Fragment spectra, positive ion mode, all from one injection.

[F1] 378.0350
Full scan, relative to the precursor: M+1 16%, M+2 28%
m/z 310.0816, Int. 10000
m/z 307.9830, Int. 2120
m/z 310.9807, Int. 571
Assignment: Likely inorganic or metal-containing ion. This scan alone may not settle the call. Elutes at 8.4 min. Collision energy 35.

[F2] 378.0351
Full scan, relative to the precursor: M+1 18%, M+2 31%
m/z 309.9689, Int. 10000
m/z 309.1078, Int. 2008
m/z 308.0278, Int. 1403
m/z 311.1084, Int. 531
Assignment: Likely inorganic or metal-containing ion. This scan alone may not settle the call. Elutes at 8.5 min. Collision energy 35.

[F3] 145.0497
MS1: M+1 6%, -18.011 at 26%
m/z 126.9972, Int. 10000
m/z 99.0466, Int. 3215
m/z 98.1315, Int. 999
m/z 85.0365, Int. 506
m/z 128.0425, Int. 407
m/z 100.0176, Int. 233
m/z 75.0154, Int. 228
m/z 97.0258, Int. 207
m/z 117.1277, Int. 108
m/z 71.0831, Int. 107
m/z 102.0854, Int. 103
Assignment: Tentative composition C6H9O4+. Some main peaks are unassigned, so the spectrum may be mixed. Elutes at 8.5 min. Collision energy 35.

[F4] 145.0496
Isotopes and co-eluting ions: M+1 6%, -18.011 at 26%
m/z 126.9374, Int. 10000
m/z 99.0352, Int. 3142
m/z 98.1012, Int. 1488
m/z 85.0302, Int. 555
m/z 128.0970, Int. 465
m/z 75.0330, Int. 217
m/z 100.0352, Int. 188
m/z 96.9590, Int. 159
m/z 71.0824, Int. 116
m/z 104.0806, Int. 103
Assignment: Ion formula C6H9O4+; adduct and structure open. This scan alone may not settle the call. Some main peaks are unassigned, so the spectrum may be mixed. Elutes at 8.4 min. Collision energy 35.

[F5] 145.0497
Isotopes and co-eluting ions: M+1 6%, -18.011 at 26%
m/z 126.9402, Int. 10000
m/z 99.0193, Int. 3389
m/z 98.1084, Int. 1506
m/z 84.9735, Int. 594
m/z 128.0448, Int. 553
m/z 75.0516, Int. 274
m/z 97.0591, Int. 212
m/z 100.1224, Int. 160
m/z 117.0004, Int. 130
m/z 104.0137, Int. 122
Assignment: Tentative composition C6H9O4+. This scan alone may not settle the call. Some main peaks are unassigned, so the spectrum may be mixed. Elutes at 8.5 min. Collision energy 35.

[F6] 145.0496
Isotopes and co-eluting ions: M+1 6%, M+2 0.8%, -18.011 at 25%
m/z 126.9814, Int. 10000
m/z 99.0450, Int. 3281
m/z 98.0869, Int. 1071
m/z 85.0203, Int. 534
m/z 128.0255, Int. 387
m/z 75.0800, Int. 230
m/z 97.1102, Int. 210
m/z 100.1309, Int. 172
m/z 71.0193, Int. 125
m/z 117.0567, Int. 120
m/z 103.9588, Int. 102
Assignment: Tentative composition C6H9O4+. Some main peaks are unassigned, so the spectrum may be mixed. Elutes at 8.5 min. Collision energy 35.

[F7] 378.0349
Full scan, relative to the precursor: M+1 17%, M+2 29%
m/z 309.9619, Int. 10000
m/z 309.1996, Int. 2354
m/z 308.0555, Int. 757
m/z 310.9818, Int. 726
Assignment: Likely inorganic or metal-containing ion. This scan alone may not settle the call. Elutes at 8.3 min. Collision energy 35.

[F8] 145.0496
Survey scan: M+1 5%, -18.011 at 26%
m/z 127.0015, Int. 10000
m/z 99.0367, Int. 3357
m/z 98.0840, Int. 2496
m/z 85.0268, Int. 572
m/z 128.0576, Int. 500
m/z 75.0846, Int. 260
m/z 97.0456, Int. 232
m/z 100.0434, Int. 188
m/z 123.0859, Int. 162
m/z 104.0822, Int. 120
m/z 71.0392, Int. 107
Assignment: Ion formula C6H9O4+; adduct and structure open. Some main peaks are unassigned, so the spectrum may be mixed. Elutes at 8.3 min. Collision energy 35.

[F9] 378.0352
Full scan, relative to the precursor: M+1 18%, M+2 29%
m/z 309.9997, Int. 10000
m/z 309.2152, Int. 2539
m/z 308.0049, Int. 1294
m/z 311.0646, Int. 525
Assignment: Likely inorganic or metal-containing ion. This scan alone may not settle the call. Elutes at 8.5 min. Collision energy 35.

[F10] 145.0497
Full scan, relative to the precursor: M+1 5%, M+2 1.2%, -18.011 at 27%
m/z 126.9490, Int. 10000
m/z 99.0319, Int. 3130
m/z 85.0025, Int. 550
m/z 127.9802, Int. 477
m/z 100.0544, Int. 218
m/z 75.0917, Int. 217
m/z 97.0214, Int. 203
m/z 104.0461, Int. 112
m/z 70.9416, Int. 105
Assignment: Tentative composition C6H9O4+. Some main peaks are unassigned, so the spectrum may be mixed. Elutes at 8.4 min. Collision energy 35.

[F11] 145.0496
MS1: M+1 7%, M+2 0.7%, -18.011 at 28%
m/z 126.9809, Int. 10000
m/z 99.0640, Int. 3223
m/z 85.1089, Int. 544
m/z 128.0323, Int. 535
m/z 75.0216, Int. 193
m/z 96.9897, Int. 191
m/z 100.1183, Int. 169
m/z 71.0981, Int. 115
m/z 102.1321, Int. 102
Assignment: Tentative composition C6H9O4+. Some main peaks are unassigned, so the spectrum may be mixed. Elutes at 8.4 min. Collision energy 35.

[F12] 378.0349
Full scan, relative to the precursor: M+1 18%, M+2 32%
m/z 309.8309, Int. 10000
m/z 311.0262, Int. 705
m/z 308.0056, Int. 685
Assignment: Likely inorganic or metal-containing ion. This scan alone may not settle the call. Elutes at 8.4 min. Collision energy 35.

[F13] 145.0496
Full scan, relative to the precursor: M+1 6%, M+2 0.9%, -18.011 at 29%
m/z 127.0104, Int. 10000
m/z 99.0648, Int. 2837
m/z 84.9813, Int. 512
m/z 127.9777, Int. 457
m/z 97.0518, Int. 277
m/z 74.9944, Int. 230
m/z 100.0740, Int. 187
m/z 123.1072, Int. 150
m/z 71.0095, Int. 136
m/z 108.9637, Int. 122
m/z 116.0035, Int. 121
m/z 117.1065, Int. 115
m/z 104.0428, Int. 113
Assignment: Ion formula C6H9O4+; adduct and structure open. This scan alone may not settle the call. Some main peaks are unassigned, so the spectrum may be mixed. Elutes at 8.3 min. Collision energy 35.

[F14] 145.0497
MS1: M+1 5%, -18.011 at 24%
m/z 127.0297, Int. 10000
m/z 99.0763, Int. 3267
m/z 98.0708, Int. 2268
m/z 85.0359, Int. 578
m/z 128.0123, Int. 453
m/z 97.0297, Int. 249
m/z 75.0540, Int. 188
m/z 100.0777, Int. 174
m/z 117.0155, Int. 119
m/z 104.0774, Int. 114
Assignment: Ion formula C6H9O4+; adduct and structure open. This scan alone may not settle the call. Some main peaks are unassigned, so the spectrum may be mixed. Elutes at 8.3 min. Collision energy 35.

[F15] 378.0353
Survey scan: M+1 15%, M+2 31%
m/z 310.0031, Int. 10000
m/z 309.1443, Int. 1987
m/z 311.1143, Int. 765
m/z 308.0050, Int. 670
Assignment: Likely inorganic or metal-containing ion. This scan alone may not settle the call. Elutes at 8.4 min. Collision energy 35.

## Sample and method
Listed for the study as a whole: Jatropha curcas, blank sample
Mass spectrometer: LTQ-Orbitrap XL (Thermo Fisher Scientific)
Sample metadata: isolate: KDRI2022_SE15_JC0004; tissue: fruit; dev stage: stage 4; organism: Jatropha curcas
Data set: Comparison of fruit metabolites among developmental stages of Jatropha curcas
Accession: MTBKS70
